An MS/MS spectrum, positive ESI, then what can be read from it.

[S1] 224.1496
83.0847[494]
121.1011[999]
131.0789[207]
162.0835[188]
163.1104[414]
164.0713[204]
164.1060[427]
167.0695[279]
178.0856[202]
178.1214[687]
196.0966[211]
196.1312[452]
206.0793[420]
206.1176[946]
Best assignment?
Tentative composition C9H22NO5+. Another ion of the same compound would help confirm this. Retention 1.6 min.

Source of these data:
Source given for the study: environmental samples
MS platform: Q Exactive
Preparation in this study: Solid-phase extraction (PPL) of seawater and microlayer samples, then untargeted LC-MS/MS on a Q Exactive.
Setting: seaspray mesocosm
Extract: solid-phase extraction (PPL)
Material: filter
Dataset: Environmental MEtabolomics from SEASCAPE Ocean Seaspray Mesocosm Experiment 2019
